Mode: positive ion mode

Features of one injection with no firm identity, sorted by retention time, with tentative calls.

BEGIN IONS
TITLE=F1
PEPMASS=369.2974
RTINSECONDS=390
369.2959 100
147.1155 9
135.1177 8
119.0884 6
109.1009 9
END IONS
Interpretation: Ion formula probably C20H42NaO4+. This scan alone may not settle the call.
Chance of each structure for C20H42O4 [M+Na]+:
1-O-(2R-methoxy-hexadecyl)-glycerol, CCCCCCCCCCCCCCC(COCC(O)CO)OC: 18%
icosane-1,2,3,4-tetrol, CCCCCCCCCCCCCCCCC(O)C(O)C(O)CO: 7%
3-(1-methoxyhexadecoxy)propane-1,2-diol, CCCCCCCCCCCCCCCC(OC)OCC(O)CO: 5%
1,8-dihexoxyoctane-1,8-diol, CCCCCCOC(O)CCCCCCC(O)OCCCCCC: 5%
other: 65%
Annotated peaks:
m/z 109.1009 C8H13+
m/z 135.1177 C10H15+
m/z 369.2959 C20H42NaO4+ (precursor)

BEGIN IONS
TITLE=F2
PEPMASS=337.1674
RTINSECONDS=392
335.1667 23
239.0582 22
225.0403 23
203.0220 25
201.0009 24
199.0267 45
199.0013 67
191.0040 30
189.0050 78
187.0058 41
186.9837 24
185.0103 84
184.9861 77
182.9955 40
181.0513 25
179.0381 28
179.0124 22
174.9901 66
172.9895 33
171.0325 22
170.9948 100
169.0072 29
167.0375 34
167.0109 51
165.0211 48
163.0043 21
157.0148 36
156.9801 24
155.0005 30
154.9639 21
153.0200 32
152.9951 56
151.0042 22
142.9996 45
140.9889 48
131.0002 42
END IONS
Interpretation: Likely metal adduct ion.

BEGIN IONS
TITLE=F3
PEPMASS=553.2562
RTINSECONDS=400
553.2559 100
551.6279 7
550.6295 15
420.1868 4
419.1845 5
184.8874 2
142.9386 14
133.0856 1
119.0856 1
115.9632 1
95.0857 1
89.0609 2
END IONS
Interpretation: Small ions: 119.0856 C9H11+, 95.0857 C7H11+. Formula: undetermined. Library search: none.

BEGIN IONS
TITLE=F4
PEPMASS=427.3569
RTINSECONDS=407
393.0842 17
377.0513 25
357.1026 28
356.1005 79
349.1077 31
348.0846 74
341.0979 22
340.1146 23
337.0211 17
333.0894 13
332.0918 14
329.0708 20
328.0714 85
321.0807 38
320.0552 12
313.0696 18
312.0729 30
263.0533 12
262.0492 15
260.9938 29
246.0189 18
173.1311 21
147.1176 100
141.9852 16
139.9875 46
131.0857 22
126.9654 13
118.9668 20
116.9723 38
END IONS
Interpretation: Ion formula C29H47O2+; adduct and structure open. This scan alone may not settle the call. Much of the strong signal is not assigned to this ion.

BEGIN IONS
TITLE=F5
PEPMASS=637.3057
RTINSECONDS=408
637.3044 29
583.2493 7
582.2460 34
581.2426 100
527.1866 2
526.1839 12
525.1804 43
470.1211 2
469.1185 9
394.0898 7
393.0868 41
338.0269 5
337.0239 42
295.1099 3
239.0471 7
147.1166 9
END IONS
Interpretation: Ion formula probably C33H51O8P2+.
Chance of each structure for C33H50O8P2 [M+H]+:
CC(C)(C)c1ccc(OP2(=O)OCC3(CO2)COP(=O)(Oc2ccc(C(C)(C)C)cc2C(C)(C)C)OC3)c(C(C)(C)C)c1: 47%
other: 53%
Annotated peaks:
m/z 147.1166 C11H15+
m/z 239.0471 C11H12O4P+
m/z 337.0239 C11H15O8P2+
m/z 393.0868 C15H23O8P2+
m/z 469.1185 C21H27O8P2+
m/z 525.1804 C25H35O8P2+
m/z 581.2426 C29H43O8P2+ (C4H8 lost)
m/z 637.3044 C33H51O8P2+ (precursor)

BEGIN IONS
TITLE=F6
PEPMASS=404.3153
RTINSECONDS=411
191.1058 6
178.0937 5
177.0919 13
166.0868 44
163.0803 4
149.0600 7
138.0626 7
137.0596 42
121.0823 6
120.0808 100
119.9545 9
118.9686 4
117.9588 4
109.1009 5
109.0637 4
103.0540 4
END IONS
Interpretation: Likely Phe-C16:0, CCCCCCCCCCCCCCCC(=O)NC(Cc1ccccc1)C(=O)O or a close isomer (C25H41NO3, [M+H]+). Class: Carboxylic acids and derivatives.
Chance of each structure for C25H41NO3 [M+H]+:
Phe-C16:0, CCCCCCCCCCCCCCCC(=O)NC(Cc1ccccc1)C(=O)O: 81%
other: 19%
Annotated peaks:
m/z 103.0540 C8H7+
m/z 109.1009 C8H13+
m/z 120.0808 C8H10N+
m/z 137.0596 C8H9O2+
m/z 149.0600 C9H9O2+
m/z 166.0868 C9H12NO2+
m/z 177.0919 C11H13O2+
m/z 191.1058 C12H15O2+

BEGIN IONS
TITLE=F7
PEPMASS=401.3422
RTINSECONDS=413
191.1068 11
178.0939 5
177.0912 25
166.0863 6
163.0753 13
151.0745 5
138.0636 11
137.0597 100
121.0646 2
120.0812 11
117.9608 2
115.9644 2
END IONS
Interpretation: Ranked ion formulas (unconfirmed): C27H45O2+ (score 0.83, explains 54%). If C27H45O2+: peaks explained: 191.1068 C12H15O2+, 177.0912 C11H13O2+, 163.0753 C10H11O2+, 151.0745 C9H11O2+, 137.0597 C8H9O2+. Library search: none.

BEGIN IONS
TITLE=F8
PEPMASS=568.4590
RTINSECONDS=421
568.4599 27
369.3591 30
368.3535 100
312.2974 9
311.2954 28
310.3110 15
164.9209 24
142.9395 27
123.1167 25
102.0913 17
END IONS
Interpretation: Likely formula C33H61NO6 ([M+H]+, ion C33H62NO6+).
Chance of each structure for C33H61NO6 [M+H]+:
CCCCCCCCCCCCCCCCCC(=O)OCCN1C(C)(C)CC(OC(=O)CCC(=O)O)CC1(C)C (in silico): 21%
other: 79%
Annotated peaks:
m/z 102.0913 C5H12NO+
m/z 123.1167 C9H15+
m/z 310.3110 C20H40NO+
m/z 311.2954 C20H39O2+
m/z 368.3535 C23H46NO2+
m/z 568.4599 C33H62NO6+ (precursor)
